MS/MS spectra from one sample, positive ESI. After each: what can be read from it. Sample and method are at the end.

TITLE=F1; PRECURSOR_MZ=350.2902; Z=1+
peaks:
314.2686,19% (C18H36NO3+ (loss of 2 H2O)); 296.2586,67%; 278.2478,100% (C18H32NO+ (loss of H8O4)); 266.2475,21% (C17H32NO+ (loss of CH8O4)); 260.2369,39% (C18H30N+ (loss of H10O5)); 191.1176,14%; 120.0803,69% (C8H10N+); 109.1006,14% (C8H13+); 95.0851,23% (C7H11+); 81.0695,19% (C6H9+)
Annotation: Ion C18H40NO5+, likely [M+H]+ of C18H39NO5; structure open. RT 553 s.

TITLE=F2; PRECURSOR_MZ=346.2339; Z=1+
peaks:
187.1440,100% (C9H19N2O2+); 169.1336,4% (C9H17N2O+); 143.1177,11% (C7H15N2O+); 142.1224,11% (C8H16NO+); 132.1018,2%; 101.0705,19% (C4H9N2O+); 86.0960,31% (C5H12N+)
Annotation: [M+H]+ of C16H31N3O5; a weak lead is Thr-Ile-Leu, CCC(C)C(NC(=O)C(N)C(C)O)C(=O)NC(CC(C)C)C(=O)O or something close to it. Class: Polypeptides. RT 521 s.
Structure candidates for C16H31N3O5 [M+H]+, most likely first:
  Thr-Ile-Leu, CCC(C)C(NC(=O)C(N)C(C)O)C(=O)NC(CC(C)C)C(=O)O (9%)
  Thr-Ile-Ile, CCC(C)C(NC(=O)C(NC(=O)C(N)C(C)O)C(C)CC)C(=O)O (5%)
  Thr-Leu-Leu, CC(C)CC(NC(=O)C(CC(C)C)NC(=O)C(N)C(C)O)C(=O)O (5%)
  Thr-Leu-Ile, CCC(C)C(NC(=O)C(CC(C)C)NC(=O)C(N)C(C)O)C(=O)O (4%)
  other (77%)

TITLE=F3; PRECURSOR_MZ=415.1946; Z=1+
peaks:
415.1945,100% (C19H28N4NaO5+ (precursor)); 353.1923,13%; 253.1415,15% (C13H18N4Na+); 203.0517,8%; 185.1647,8% (C10H21N2O+); 171.1130,19%; 167.0700,30% (C9H11O3+); 152.8904,8%; 143.1177,31% (C7H15N2O+); 86.0960,44% (C5H12N+)
Annotation: Ion C19H28N4NaO5+, likely [M+Na]+ of C19H28N4O5; structure open. This ion alone may not settle the call. RT 555 s.

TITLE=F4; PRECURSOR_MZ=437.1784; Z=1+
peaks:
437.1824,4%; 407.1691,6%; 393.1907,9%; 203.0525,100% (C6H12NaO6+); 191.1427,20% (C13H19O+); 173.1320,16% (C13H17+); 149.0594,5% (C9H9O2+); 139.0385,10% (C7H7O3+); 131.0859,2%
Annotation: Ion C20H30NaO9+, likely [M+Na]+ of C20H30O9; structure open. RT 545 s.

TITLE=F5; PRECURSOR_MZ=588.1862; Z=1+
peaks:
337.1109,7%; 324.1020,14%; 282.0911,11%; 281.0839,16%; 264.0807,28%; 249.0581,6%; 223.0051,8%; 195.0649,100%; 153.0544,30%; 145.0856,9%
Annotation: Neutral losses: C12H20O10 to 264.0807. Small ions: 153.0544 C8H9O3+, 145.0856 C7H13O3+. RT 547 s.

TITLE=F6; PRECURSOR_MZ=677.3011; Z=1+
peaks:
209.1534,34% (C13H21O2+); 191.1428,40% (C13H19O+); 173.1323,18% (C13H17+); 163.1477,19% (C12H19+); 149.0958,34% (C10H13O+); 145.0491,22% (C6H9O4+); 127.0386,100% (C6H7O3+); 109.0280,25% (C6H5O2+); 103.0386,18% (C4H7O3+); 85.0280,18% (C4H5O2+)
Annotation: Ion C31H49O16+, likely [M+H]+ of C31H48O16; structure open. RT 523 s.

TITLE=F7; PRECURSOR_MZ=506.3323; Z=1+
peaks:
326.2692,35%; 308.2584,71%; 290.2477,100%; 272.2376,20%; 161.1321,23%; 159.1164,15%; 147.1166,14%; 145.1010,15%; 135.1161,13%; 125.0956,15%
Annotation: Small ions: 161.1321 C12H17+, 159.1164 C12H15+, 147.1166 C11H15+, 145.1010 C11H13+, 135.1161 C10H15+, 125.0956 C8H13O+. RT 554 s.

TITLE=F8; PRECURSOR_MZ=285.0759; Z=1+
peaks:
285.0756,100% (C16H13O5+ (precursor)); 270.0524,31% (C15H10O5+•); 267.0654,11%; 242.0572,15% (C14H10O4+•); 165.0177,3% (C8H5O4+); 125.8280,2%; 117.0974,2%; 110.0696,2%; 87.8811,3%
Annotation: [M+H]+ of C16H12O5; a weak lead is Acacetin, COc1ccc(-c2cc(=O)c3c(O)cc(O)cc3o2)cc1 or something close to it. RT 534 s.
Structure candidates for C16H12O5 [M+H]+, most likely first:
  Acacetin, COc1ccc(-c2cc(=O)c3c(O)cc(O)cc3o2)cc1 (21%)
  Genkwanin, COc1cc(O)c2c(=O)cc(-c3ccc(O)cc3)oc2c1 (8%)
  other (71%)

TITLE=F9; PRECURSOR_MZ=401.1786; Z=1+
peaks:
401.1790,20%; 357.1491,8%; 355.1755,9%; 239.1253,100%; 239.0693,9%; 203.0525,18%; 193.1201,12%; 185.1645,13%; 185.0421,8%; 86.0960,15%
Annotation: Neutral losses: C6H10O5 to 239.1253. Small ions: 86.0960 C5H12N+. RT 536 s.

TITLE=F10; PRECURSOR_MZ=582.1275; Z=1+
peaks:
420.0743,17% (C19H18NO8S+); 375.0530,16% (C18H15O7S+); 357.0424,25% (C18H13O6S+); 356.0609,4%; 333.0433,13%; 331.0268,100% (C16H11O6S+); 316.0034,17% (C15H8O6S+•); 299.0004,4%; 222.0563,4%; 180.0289,6% (C8H6NO4+)
Annotation: Ion C25H28NO13S+, likely [M+H]+ of C25H27NO13S; structure open. RT 520 s.

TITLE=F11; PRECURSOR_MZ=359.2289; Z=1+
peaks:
200.1390,78% (C9H18N3O2+); 183.1125,59% (C9H15N2O2+); 166.0857,15% (C9H12NO2+); 155.1175,65% (C8H15N2O+); 143.1172,7% (C7H15N2O+); 141.1019,28% (C7H13N2O+); 138.0907,17% (C8H12NO+); 132.1014,14% (C6H14NO2+); 87.0549,9% (C3H7N2O+); 86.0960,100% (C5H12N+)
Annotation: [M+H]+ of C16H30N4O5; a weak lead is Asn-Leu-Ile, CCC(C)C(NC(=O)C(CC(C)C)NC(=O)C(N)CC(N)=O)C(=O)O or something close to it. Class: Polypeptides. RT 523 s.

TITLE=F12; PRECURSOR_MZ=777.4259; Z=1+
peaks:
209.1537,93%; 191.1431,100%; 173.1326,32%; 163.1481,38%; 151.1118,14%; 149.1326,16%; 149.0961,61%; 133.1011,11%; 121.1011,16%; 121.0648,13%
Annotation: Small ions: 133.1011 C10H13+, 121.1011 C9H13+, 121.0648 C8H9O+. RT 517 s.

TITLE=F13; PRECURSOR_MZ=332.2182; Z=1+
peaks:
247.3036,5%; 226.8801,6%; 173.1281,100% (C8H17N2O2+); 137.8467,5%; 133.9025,5%; 128.1064,9% (C7H14NO+); 87.0549,8% (C3H7N2O+); 86.0960,41% (C5H12N+)
Annotation: [M+H]+ of C15H29N3O5; a weak lead is Ser-Ile-Leu, CCC(C)C(NC(=O)C(N)CO)C(=O)NC(CC(C)C)C(=O)O or something close to it. Class: Carboxylic acids and derivatives. RT 528 s.
Structure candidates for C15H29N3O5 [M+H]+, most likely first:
  Ser-Ile-Ile, CCC(C)C(NC(=O)C(NC(=O)C(N)CO)C(C)CC)C(=O)O (16%)
  Ser-Ile-Leu, CCC(C)C(NC(=O)C(N)CO)C(=O)NC(CC(C)C)C(=O)O (10%)
  Ser-Leu-Leu, CC(C)CC(NC(=O)C(CC(C)C)NC(=O)C(N)CO)C(=O)O (4%)
  Ser-Leu-Ile, CCC(C)C(NC(=O)C(CC(C)C)NC(=O)C(N)CO)C(=O)O (4%)
  other (66%)

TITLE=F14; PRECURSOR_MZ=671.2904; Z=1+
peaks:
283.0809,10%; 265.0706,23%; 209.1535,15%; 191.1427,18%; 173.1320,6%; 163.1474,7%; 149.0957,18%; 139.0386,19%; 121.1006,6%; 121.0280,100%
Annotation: Ranked ion formulas (unconfirmed): C32H47O15+ (score 0.74, explains 96%). Top candidate: [M+H]+ of C32H46O15. Under C32H47O15+: peaks explained: 283.0809 C13H15O7+, 265.0706 C13H13O6+, 209.1535 C13H21O2+, 191.1427 C13H19O+, 173.1320 C13H17+, 163.1474 C12H19+, 149.0957 C10H13O+, 139.0386 C7H7O3+, 121.1006 C9H13+, 121.0280 C7H5O2+. RT 545 s.

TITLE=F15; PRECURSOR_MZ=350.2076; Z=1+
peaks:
167.9531,3%; 166.0860,14% (C9H12NO2+); 157.1332,76% (C8H17N2O+); 123.0426,3%; 120.0803,24% (C8H10N+); 86.0960,100% (C5H12N+)
Annotation: Likely Ile-Ala-Phe, CCC(C)C(N)C(=O)NC(C)C(=O)NC(Cc1ccccc1)C(=O)O or a close isomer (C18H27N3O4, [M+H]+). Class: Polypeptides. RT 546 s.
Structure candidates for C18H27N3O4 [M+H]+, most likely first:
  Ile-Ala-Phe, CCC(C)C(N)C(=O)NC(C)C(=O)NC(Cc1ccccc1)C(=O)O (71%)
  Leu-Ala-Phe, CC(C)CC(N)C(=O)NC(C)C(=O)NC(Cc1ccccc1)C(=O)O (6%)
  other (23%)

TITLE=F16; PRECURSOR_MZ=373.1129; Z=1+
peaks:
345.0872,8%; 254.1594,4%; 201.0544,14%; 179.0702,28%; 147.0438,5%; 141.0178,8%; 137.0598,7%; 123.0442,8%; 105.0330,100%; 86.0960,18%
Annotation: Small ions: 141.0178 C6H5O4+, 137.0598 C8H9O2+, 86.0960 C5H12N+. Often a marker: 86.0960 (leucine or isoleucine immonium); isomers are possible. RT 524 s.

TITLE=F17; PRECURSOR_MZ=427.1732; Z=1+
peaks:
296.1270,6%; 254.9906,8%; 221.1168,13% (C13H17O3+); 199.1430,7%; 185.1645,8%; 179.0336,100% (C9H7O4+); 171.1483,14%; 168.2196,5%; 116.0704,10%; 86.0962,8%
Annotation: Ion C19H32KO8+, likely [M+K]+ of C19H32O8; structure open. This ion alone may not settle the call. RT 520 s.

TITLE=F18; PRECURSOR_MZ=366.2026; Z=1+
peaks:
173.1284,100% (C8H17N2O2+); 166.0862,6% (C9H12NO2+); 128.1067,7% (C7H14NO+); 120.0804,19% (C8H10N+); 87.0549,9% (C3H7N2O+); 86.0960,36% (C5H12N+)
Annotation: [M+H]+ of C18H27N3O5; a weak lead is Ser-Leu-Phe, CC(C)CC(NC(=O)C(N)CO)C(=O)NC(Cc1ccccc1)C(=O)O or something close to it. Class: Polypeptides. RT 552 s.
Structure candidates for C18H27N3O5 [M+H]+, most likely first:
  Ser-Leu-Phe, CC(C)CC(NC(=O)C(N)CO)C(=O)NC(Cc1ccccc1)C(=O)O (26%)
  Ser-Ile-Phe, CCC(C)C(NC(=O)C(N)CO)C(=O)NC(Cc1ccccc1)C(=O)O (7%)
  other (67%)

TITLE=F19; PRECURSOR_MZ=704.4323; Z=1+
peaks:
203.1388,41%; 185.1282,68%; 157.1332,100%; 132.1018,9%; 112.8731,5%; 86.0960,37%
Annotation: Small ions: 157.1332 C8H17N2O+, 132.1018 C6H14NO2+, 86.0960 C5H12N+. Often a marker: 86.0960 (leucine or isoleucine immonium); isomers are possible. RT 516 s.

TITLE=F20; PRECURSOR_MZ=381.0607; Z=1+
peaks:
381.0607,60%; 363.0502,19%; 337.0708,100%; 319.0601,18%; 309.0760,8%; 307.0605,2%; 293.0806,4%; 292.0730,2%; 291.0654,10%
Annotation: Ion formula probably C20H13O8+. RT 539 s.

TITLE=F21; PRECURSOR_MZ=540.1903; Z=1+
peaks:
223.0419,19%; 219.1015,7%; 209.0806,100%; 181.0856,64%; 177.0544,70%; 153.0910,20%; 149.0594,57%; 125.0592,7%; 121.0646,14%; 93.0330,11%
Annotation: Small ions: 153.0910 C9H13O2+, 125.0592 C7H9O2+, 121.0646 C8H9O+, 93.0330 C6H5O+. RT 525 s.

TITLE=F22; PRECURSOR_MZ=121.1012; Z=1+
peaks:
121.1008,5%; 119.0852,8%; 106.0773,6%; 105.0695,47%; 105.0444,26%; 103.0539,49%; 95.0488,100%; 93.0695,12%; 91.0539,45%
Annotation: The ion is C9H13+. Much of the strong signal is not assigned to this ion. RT 519 s.

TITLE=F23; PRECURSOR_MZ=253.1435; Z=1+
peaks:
205.1223,9% (C13H17O2+ (loss of CH4O2)); 187.1115,14% (C13H15O+ (loss of CH6O3)); 163.1107,9% (C11H15O+ (loss of C3H6O3)); 159.1165,8% (C12H15+ (loss of C2H6O4)); 149.0597,5% (C9H9O2+); 145.1005,7% (C11H13+); 135.1164,10% (C10H15+); 133.1007,100% (C10H13+); 131.0853,6% (C10H11+); 105.0691,8% (C8H9+)
Annotation: Ion C14H21O4+, likely [M+H]+ of C14H20O4; structure open. RT 546 s.

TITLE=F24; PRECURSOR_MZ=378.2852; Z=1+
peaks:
342.2640,25%; 324.2536,51%; 306.2430,100%; 296.2585,17% (C18H34NO2+ (loss of CH6O4)); 288.2322,36% (C19H30NO+ (loss of H10O5)); 278.2478,37% (C18H32NO+); 240.2321,15% (C15H30NO+); 100.0753,20% (C5H10NO+); 98.0597,45% (C5H8NO+); 86.0597,42% (C4H8NO+)
Annotation: Ion C19H40NO6+, likely [M+H]+ of C19H39NO6; structure open. RT 535 s.
Structure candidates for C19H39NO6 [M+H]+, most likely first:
  OCCCCC(O)CCCCCCCCC(O)C1NC(CO)C(O)C1O (in silico) (6%)
  OCCCC(O)CCCCCCCCCC(O)C1NC(CO)C(O)C1O (in silico) (4%)
  other (90%)

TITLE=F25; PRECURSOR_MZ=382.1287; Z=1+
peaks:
382.1284,54% (C21H20NO6+ (precursor)); 338.1388,33%; 337.1072,100%; 336.1230,25% (C20H18NO4+ (loss of CH2O2)); 321.1122,59%; 320.1282,55%; 293.0809,85% (C18H13O4+ (loss of C3H7NO2)); 281.0810,48% (C17H13O4+); 269.0809,37% (C16H13O4+); 267.0653,64% (C16H11O4+)
Annotation: The ion is C21H20NO6+. RT 535 s.

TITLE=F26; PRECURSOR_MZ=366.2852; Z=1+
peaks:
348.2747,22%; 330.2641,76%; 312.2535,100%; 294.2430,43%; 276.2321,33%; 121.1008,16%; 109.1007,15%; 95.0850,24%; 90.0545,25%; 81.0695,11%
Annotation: Ion C18H40NO6+, likely [M+H]+ of C18H39NO6; structure open. RT 520 s.

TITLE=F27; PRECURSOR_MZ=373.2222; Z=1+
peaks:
193.1584,58% (C13H21O+); 175.1479,60% (C13H19+); 151.1478,21% (C11H19+); 137.0957,21% (C9H13O+); 135.1164,100% (C10H15+); 133.1007,22% (C10H13+); 123.0801,13% (C8H11O+); 119.0851,23% (C9H11+); 109.1007,77% (C8H13+); 95.0851,20% (C7H11+)
Annotation: Ion C19H33O7+, likely [M+H]+ of C19H32O7; structure open. Class: Fatty Acyls. RT 545 s.
Structure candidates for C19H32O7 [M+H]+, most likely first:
  CC1=CC(=O)CC(C)(C)C1CCC(C)OC1OC(CO)C(O)C(O)C1O (12%)
  other (88%)

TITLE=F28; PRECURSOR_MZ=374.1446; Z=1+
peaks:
159.0284,21% (C6H7O5+); 145.0491,11% (C6H9O4+); 127.0386,49% (C6H7O3+); 109.0279,24% (C6H5O2+); 105.0178,24% (C3H5O4+); 99.0436,10% (C5H7O2+); 97.0280,19% (C5H5O2+); 91.0538,100% (C7H7+); 87.0072,18% (C3H3O3+); 85.0280,43% (C4H5O2+)
Annotation: [M+NH4]+ of C16H20O9; a weak lead is O=C(O)CC(=O)OCC1OC(OCc2ccccc2)C(O)C(O)C1O or something close to it. RT 554 s.
Structure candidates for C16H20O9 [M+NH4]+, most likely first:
  O=C(O)CC(=O)OCC1OC(OCc2ccccc2)C(O)C(O)C1O (61%)
  other (39%)

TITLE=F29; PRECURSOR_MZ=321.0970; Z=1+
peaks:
215.1068,29% (C14H15O2+); 199.0753,11% (C13H11O2+); 181.0649,11% (C13H9O+); 173.0594,12% (C11H9O2+); 171.0801,12% (C12H11O+); 145.0645,21% (C10H9O+); 143.0854,15% (C11H11+); 129.0694,20% (C10H9+); 117.0695,30% (C9H9+); 91.0538,100% (C7H7+)
Annotation: Ion formula probably C16H17O7+. RT 553 s.

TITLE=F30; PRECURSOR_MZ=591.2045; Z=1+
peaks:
591.2050,69% (C27H36NaO13+ (precursor)); 407.1312,15% (C18H24NaO9+); 381.1161,17% (C18H21O9+); 365.1209,13%; 233.0784,7% (C11H14NaO4+); 232.0705,100% (C11H13NaO4+•); 203.0518,12% (C6H12NaO6+); 201.0367,16% (C6H10NaO6+); 185.0419,24% (C6H10NaO5+); 113.0205,5% (C3H6NaO3+)
Annotation: Ion C27H36NaO13+, likely [M+Na]+ of C27H36O13; structure open. RT 536 s.
Structure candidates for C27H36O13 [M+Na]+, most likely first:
  Guaiacylglycerol beta-sinapyl ether 7-O-glucoside, COc1cc(C(OC2OC(CO)C(O)C(O)C2O)C(CO)Oc2c(OC)cc(C=CCO)cc2OC)ccc1O (11%)
  COc1cc(C(O)C(COC2OC(CO)C(O)C(O)C2O)Oc2c(OC)cc(C=CCO)cc2OC)ccc1O (7%)
  Citrusin B, COc1cc(C(O)C(CO)Oc2c(OC)cc(C=CCO)cc2OC)ccc1OC1OC(CO)C(O)C(O)C1O (6%)
  other (76%)

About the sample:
Organism: Sorghum bicolor
Mass spectrometer: Orbitrap Fusion
Preparation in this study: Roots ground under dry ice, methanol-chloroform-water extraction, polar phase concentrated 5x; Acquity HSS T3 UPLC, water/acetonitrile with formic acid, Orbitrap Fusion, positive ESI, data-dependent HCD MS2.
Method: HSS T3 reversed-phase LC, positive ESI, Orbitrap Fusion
Material: root
Strain: accession PI56
Data set: Sorghum Root Metabolomics
Keywords: Sorghum, root, plant
MassIVE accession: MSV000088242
